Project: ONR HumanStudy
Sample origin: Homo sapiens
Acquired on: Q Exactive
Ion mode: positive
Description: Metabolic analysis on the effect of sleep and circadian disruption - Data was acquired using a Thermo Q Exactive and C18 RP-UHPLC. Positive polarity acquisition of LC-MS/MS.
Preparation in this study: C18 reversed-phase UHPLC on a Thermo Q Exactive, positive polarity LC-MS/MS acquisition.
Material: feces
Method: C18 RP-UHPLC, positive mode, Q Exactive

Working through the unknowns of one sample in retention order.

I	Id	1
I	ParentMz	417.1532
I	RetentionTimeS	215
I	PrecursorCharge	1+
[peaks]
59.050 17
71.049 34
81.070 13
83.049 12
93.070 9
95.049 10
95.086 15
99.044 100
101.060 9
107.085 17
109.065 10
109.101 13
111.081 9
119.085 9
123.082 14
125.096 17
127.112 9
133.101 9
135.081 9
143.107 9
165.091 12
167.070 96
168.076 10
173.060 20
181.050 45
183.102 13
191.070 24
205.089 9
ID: C22H25O8+; most likely C22H24O8 as [M+H]+. No structure assigned. This scan alone may not settle the call. Estimated probability 0.73.
Fragment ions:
m/z 59.050 C3H7O+
m/z 71.049 C4H7O+
m/z 81.070 C6H9+
m/z 83.049 C5H7O+
m/z 93.070 C7H9+
m/z 95.049 C6H7O+
m/z 95.086 C7H11+
m/z 99.044 C5H7O2+
m/z 101.060 C5H9O2+
m/z 107.085 C8H11+
m/z 109.065 C7H9O+
m/z 109.101 C8H13+
m/z 111.081 C7H11O+
m/z 119.085 C9H11+
m/z 127.112 C8H15O+
m/z 133.101 C10H13+
m/z 135.081 C9H11O+
m/z 143.107 C8H15O2+
m/z 165.091 C10H13O2+
m/z 167.070 C9H11O3+
m/z 173.060 C11H9O2+
m/z 181.050 C9H9O4+
m/z 183.102 C10H15O3+
m/z 191.070 C11H11O3+
Chance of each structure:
0.06 COc1cc(C2OCC3C(c4cc(OC)c5c(c4)OCO5)OCC23)cc(OC)c1O as [M+H]+
0.03 COc1cc(C2OCC3C(c4cc(OC)c(O)c(OC)c4)OCC23)cc(C=O)c1O as [M+H]+
0.03 Ciwujiatone, COc1cc(C(=O)C2COC(c3cc(OC)c(O)c(OC)c3)C2CO)cc(OC)c1O as [M+H-H2O]+
0.03 1-Acetoxypinoresinol, COc1cc(C2OCC3(OC(C)=O)C(c4ccc(O)c(OC)c4)OCC23)ccc1O as [M+H]+
0.85 none of these

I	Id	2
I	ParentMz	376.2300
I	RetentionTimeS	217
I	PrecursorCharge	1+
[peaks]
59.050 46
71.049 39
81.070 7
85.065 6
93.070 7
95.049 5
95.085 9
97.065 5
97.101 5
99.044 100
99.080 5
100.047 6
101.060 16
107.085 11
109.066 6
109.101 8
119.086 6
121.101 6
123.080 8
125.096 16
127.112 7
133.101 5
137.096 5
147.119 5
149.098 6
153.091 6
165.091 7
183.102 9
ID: C18H34NO7+; most likely C18H30O7 as [M+NH4]+. No structure assigned. This scan alone may not settle the call. Estimated probability 0.78.
Fragment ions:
m/z 59.050 C3H7O+
m/z 71.049 C4H7O+
m/z 81.070 C6H9+
m/z 85.065 C5H9O+
m/z 93.070 C7H9+
m/z 95.049 C6H7O+
m/z 95.085 C7H11+
m/z 97.065 C6H9O+
m/z 97.101 C7H13+
m/z 99.044 C5H7O2+
m/z 99.080 C6H11O+
m/z 101.060 C5H9O2+
m/z 107.085 C8H11+
m/z 109.066 C7H9O+
m/z 109.101 C8H13+
m/z 119.086 C9H11+
m/z 121.101 C9H13+
m/z 127.112 C8H15O+
m/z 133.101 C10H13+
m/z 137.096 C9H13O+
m/z 153.091 C9H13O2+
m/z 165.091 C10H13O2+
m/z 183.102 C10H15O3+

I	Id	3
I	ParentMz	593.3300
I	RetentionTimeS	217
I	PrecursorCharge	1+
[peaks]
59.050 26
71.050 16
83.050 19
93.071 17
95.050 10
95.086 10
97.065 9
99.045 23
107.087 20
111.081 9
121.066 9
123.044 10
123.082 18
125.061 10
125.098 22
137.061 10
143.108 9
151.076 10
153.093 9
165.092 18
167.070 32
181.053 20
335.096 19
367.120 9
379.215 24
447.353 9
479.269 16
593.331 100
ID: By mass alone: 137.061 C8H9O2+, 125.061 C7H9O2+, 121.066 C8H9O+, 111.081 C7H11O+, 99.045 C5H7O2+, 97.065 C6H9O+, 95.086 C7H11+, 93.071 C7H9+, 83.050 C5H7O+, 59.050 C3H7O+.

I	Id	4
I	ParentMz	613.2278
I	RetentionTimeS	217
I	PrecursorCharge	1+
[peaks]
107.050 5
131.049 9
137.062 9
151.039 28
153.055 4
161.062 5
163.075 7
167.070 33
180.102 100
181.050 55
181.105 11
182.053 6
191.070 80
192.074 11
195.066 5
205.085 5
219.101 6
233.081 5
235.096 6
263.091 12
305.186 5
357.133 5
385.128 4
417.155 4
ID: C32H37O12+; most likely C32H36O12 as [M+H]+. No structure assigned. Estimated probability 0.88.
Fragment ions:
m/z 107.050 C7H7O+
m/z 131.049 C9H7O+
m/z 151.039 C8H7O3+
m/z 153.055 C8H9O3+
m/z 163.075 C10H11O2+
m/z 167.070 C9H11O3+
m/z 181.050 C9H9O4+
m/z 191.070 C11H11O3+
m/z 195.066 C10H11O4+
m/z 205.085 C12H13O3+
m/z 219.101 C13H15O3+
m/z 233.081 C13H13O4+
m/z 235.096 C13H15O4+
m/z 263.091 C14H15O5+
m/z 357.133 C20H21O6+
m/z 385.128 C21H21O7+
m/z 417.155 C22H25O8+

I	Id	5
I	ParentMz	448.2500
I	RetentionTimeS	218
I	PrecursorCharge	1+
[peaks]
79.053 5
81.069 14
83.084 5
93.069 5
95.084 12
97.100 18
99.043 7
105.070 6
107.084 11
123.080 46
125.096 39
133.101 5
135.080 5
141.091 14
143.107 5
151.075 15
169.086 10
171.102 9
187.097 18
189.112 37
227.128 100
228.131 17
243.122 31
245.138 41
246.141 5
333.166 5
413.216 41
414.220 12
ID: Best ion formula, uncertain: C21H38NO9+.
Fragment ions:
m/z 79.053 C6H7+
m/z 81.069 C6H9+
m/z 83.084 C6H11+
m/z 93.069 C7H9+
m/z 95.084 C7H11+
m/z 97.100 C7H13+
m/z 99.043 C5H7O2+
m/z 105.070 C8H9+
m/z 107.084 C8H11+
m/z 133.101 C10H13+
m/z 135.080 C9H11O+
m/z 141.091 C8H13O2+
m/z 143.107 C8H15O2+
m/z 151.075 C9H11O2+
m/z 169.086 C9H13O3+
m/z 171.102 C9H15O3+
m/z 187.097 C9H15O4+
m/z 189.112 C9H17O4+
m/z 227.128 C12H19O4+
m/z 243.122 C12H19O5+
m/z 245.138 C12H21O5+
m/z 413.216 C21H33O8+

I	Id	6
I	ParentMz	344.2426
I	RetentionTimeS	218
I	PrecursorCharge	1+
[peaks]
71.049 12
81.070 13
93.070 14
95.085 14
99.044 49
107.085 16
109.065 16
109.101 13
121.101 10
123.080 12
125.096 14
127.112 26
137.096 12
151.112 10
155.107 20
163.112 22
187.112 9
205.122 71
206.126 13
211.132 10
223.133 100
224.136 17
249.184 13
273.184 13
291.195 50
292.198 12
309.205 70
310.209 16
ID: C18H34NO5+; most likely C18H30O5 as [M+NH4]+. No structure assigned. This scan alone may not settle the call. Estimated probability 0.85.
Fragment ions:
m/z 71.049 C4H7O+
m/z 81.070 C6H9+
m/z 93.070 C7H9+
m/z 95.085 C7H11+
m/z 99.044 C5H7O2+
m/z 107.085 C8H11+
m/z 109.065 C7H9O+
m/z 109.101 C8H13+
m/z 121.101 C9H13+
m/z 127.112 C8H15O+
m/z 137.096 C9H13O+
m/z 151.112 C10H15O+
m/z 155.107 C9H15O2+
m/z 163.112 C11H15O+
m/z 187.112 C13H15O+
m/z 211.132 C12H19O3+
m/z 249.184 C16H25O2+
m/z 273.184 C18H25O2+
m/z 291.195 C18H27O3+
m/z 309.205 C18H29O4+

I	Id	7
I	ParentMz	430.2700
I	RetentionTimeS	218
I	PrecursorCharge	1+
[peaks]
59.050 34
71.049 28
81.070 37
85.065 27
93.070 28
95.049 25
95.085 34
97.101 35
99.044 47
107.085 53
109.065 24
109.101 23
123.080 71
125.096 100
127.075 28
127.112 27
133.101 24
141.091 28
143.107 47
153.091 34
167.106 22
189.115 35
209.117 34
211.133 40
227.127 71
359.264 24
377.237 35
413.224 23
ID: By mass alone: 133.101 C10H13+, 109.101 C8H13+, 107.085 C8H11+, 97.101 C7H13+, 95.085 C7H11+, 93.070 C7H9+, 81.070 C6H9+, 59.050 C3H7O+. Tentative formulas, best first: C24H36N3O4+ (score 0.13, explains 95%).

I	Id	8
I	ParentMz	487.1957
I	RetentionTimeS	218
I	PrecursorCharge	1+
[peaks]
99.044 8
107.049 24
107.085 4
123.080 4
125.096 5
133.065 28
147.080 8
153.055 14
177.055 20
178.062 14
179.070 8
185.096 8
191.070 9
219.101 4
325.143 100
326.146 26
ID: Precursor loses C6H10O5 to 325.143. Tentative formulas, best first: C26H31O9+ (score 0.46, explains 92%).

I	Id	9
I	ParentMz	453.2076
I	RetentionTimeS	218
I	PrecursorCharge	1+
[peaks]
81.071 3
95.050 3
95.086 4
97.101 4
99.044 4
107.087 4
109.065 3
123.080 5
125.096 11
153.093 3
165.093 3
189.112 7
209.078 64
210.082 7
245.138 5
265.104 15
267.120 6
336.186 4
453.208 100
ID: C21H34NaO9+; most likely C21H34O9 as [M+Na]+. No structure assigned. Estimated probability 0.88.
Fragment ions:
m/z 81.071 C6H9+
m/z 95.050 C6H7O+
m/z 95.086 C7H11+
m/z 97.101 C7H13+
m/z 99.044 C5H7O2+
m/z 107.087 C8H11+
m/z 109.065 C7H9O+
m/z 189.112 C9H17O4+
m/z 209.078 C9H14NaO4+
m/z 265.104 C12H18NaO5+
m/z 267.120 C12H20NaO5+
m/z 453.208 C21H34NaO9+ precursor

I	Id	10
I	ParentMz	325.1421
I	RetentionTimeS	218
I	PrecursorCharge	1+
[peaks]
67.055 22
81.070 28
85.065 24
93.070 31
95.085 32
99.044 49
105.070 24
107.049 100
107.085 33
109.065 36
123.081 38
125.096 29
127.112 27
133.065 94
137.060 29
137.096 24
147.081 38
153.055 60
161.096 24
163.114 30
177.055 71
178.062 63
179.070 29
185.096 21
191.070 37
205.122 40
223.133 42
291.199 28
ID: Tentative formulas, best first: C20H21O4+ (score 0.55, explains 92%). Assuming C20H21O4+: main product ions: 205.122 C13H17O2+, 191.070 C11H11O3+, 185.096 C13H13O+, 179.070 C10H11O3+, 177.055 C10H9O3+, 161.096 C11H13O+, 153.055 C8H9O3+, 147.081 C10H11O+, 137.096 C9H13O+, 137.060 C8H9O2+, 133.065 C9H9O+, 127.112 C8H15O+, 109.065 C7H9O+, 107.085 C8H11+, 107.049 C7H7O+, 105.070 C8H9+, 99.044 C5H7O2+, 95.085 C7H11+, 93.070 C7H9+, 85.065 C5H9O+, 81.070 C6H9+, 67.055 C5H7+.

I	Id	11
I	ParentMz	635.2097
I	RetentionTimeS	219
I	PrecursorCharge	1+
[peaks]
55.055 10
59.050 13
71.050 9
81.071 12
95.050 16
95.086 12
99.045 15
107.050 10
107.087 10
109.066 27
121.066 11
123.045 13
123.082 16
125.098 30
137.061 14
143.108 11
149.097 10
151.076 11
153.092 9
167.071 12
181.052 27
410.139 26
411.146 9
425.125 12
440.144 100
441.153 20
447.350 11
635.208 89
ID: C32H36NaO12+; most likely C32H36O12 as [M+Na]+. No structure assigned. This scan alone may not settle the call. Estimated probability 0.91.
Fragment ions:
m/z 55.055 C4H7+
m/z 59.050 C3H7O+
m/z 71.050 C4H7O+
m/z 81.071 C6H9+
m/z 95.050 C6H7O+
m/z 95.086 C7H11+
m/z 99.045 C5H7O2+
m/z 107.050 C7H7O+
m/z 107.087 C8H11+
m/z 109.066 C7H9O+
m/z 121.066 C8H9O+
m/z 123.045 C7H7O2+
m/z 137.061 C8H9O2+
m/z 149.097 C10H13O+
m/z 151.076 C9H11O2+
m/z 167.071 C9H11O3+
m/z 425.125 C23H21O8+
m/z 635.208 C32H36NaO12+ precursor
Chance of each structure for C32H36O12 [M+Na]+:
0.14 COc1cc(C(=O)C(CO)Oc2c(OC)cc(C3OCC4C(c5cc(OC)c(O)c(OC)c5)OCC34)cc2OC)ccc1O (in silico)
0.86 none of these

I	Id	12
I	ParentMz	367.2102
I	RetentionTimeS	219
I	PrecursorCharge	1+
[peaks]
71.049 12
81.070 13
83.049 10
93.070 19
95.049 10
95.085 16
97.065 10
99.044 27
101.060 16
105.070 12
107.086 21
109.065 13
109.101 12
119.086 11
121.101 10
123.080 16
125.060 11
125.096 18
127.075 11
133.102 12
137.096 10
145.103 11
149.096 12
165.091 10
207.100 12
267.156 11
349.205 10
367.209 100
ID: Best ion formula, uncertain: C20H31O6+. Estimated probability 0.67.
Fragment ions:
m/z 71.049 C4H7O+
m/z 81.070 C6H9+
m/z 83.049 C5H7O+
m/z 93.070 C7H9+
m/z 95.049 C6H7O+
m/z 95.085 C7H11+
m/z 97.065 C6H9O+
m/z 99.044 C5H7O2+
m/z 101.060 C5H9O2+
m/z 105.070 C8H9+
m/z 107.086 C8H11+
m/z 109.065 C7H9O+
m/z 109.101 C8H13+
m/z 119.086 C9H11+
m/z 121.101 C9H13+
m/z 125.060 C7H9O2+
m/z 127.075 C7H11O2+
m/z 133.102 C10H13+
m/z 137.096 C9H13O+
m/z 149.096 C10H13O+
m/z 165.091 C10H13O2+
m/z 207.100 C12H15O3+
m/z 367.209 C20H31O6+ precursor

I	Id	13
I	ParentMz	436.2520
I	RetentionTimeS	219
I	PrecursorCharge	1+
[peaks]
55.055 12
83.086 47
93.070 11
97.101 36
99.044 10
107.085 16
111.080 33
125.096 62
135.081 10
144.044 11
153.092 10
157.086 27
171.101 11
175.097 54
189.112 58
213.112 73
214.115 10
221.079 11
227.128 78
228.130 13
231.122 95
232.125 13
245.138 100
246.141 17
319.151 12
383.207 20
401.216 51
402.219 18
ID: Best ion formula, uncertain: C20H38NO9+.
Fragment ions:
m/z 55.055 C4H7+
m/z 83.086 C6H11+
m/z 93.070 C7H9+
m/z 97.101 C7H13+
m/z 99.044 C5H7O2+
m/z 107.085 C8H11+
m/z 111.080 C7H11O+
m/z 135.081 C9H11O+
m/z 153.092 C9H13O2+
m/z 157.086 C8H13O3+
m/z 171.101 C9H15O3+
m/z 175.097 C8H15O4+
m/z 189.112 C9H17O4+
m/z 213.112 C11H17O4+
m/z 227.128 C12H19O4+
m/z 231.122 C11H19O5+
m/z 245.138 C12H21O5+
m/z 319.151 C18H23O5+
m/z 383.207 C20H31O7+
m/z 401.216 C20H33O8+

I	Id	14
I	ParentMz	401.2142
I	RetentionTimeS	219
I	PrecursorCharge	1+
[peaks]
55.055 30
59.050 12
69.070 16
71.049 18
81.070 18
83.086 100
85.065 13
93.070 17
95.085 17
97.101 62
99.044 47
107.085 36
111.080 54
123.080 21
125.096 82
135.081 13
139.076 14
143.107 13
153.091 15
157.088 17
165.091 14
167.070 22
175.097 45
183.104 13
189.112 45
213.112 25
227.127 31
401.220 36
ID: Best ion formula, uncertain: C20H33O8+. This ion alone may not settle the call. Estimated probability 0.66.
Fragment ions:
m/z 55.055 C4H7+
m/z 59.050 C3H7O+
m/z 69.070 C5H9+
m/z 71.049 C4H7O+
m/z 81.070 C6H9+
m/z 83.086 C6H11+
m/z 85.065 C5H9O+
m/z 93.070 C7H9+
m/z 95.085 C7H11+
m/z 97.101 C7H13+
m/z 99.044 C5H7O2+
m/z 107.085 C8H11+
m/z 111.080 C7H11O+
m/z 135.081 C9H11O+
m/z 139.076 C8H11O2+
m/z 143.107 C8H15O2+
m/z 153.091 C9H13O2+
m/z 165.091 C10H13O2+
m/z 167.070 C9H11O3+
m/z 175.097 C8H15O4+
m/z 189.112 C9H17O4+
m/z 213.112 C11H17O4+
m/z 227.127 C12H19O4+
m/z 401.220 C20H33O8+ precursor

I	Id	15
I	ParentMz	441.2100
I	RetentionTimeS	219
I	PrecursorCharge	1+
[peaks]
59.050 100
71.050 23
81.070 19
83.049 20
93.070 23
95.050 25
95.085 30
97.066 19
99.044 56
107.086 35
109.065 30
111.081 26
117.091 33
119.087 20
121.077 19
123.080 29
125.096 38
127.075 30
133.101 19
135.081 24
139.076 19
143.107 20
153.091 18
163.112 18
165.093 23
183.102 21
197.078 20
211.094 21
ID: By mass alone: 133.101 C10H13+, 119.087 C9H11+, 107.086 C8H11+, 97.066 C6H9O+, 95.085 C7H11+, 95.050 C6H7O+, 93.070 C7H9+, 81.070 C6H9+, 71.050 C4H7O+, 59.050 C3H7O+.

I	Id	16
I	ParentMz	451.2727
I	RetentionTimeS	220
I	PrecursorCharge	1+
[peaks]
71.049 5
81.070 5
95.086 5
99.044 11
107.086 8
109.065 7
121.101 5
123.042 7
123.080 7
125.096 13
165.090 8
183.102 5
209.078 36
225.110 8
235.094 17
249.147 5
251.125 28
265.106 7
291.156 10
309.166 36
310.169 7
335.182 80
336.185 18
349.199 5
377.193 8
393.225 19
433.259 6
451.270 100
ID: By mass alone: 121.101 C9H13+, 107.086 C8H11+, 95.086 C7H11+, 81.070 C6H9+.

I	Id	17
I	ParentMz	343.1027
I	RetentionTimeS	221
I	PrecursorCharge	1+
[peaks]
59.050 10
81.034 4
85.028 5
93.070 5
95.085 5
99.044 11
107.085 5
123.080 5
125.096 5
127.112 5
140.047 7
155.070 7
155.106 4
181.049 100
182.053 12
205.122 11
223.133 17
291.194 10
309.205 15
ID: Best ion formula, uncertain: C15H19O9+. Estimated probability 0.69.
Fragment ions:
m/z 59.050 C3H7O+
m/z 81.034 C5H5O+
m/z 85.028 C4H5O2+
m/z 93.070 C7H9+
m/z 95.085 C7H11+
m/z 99.044 C5H7O2+
m/z 107.085 C8H11+
m/z 127.112 C8H15O+
m/z 155.070 C8H11O3+
m/z 155.106 C9H15O2+
m/z 181.049 C9H9O4+

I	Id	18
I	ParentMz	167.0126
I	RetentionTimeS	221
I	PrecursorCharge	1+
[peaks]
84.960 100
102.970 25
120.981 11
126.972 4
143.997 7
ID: Likely inorganic or metal-containing ion. Estimated probability 0.80.

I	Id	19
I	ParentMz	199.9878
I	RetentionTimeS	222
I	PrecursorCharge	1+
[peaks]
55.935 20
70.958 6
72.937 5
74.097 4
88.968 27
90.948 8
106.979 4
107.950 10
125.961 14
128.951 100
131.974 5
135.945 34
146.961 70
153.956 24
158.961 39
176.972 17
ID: Likely inorganic or metal-containing ion. Estimated probability 0.80.
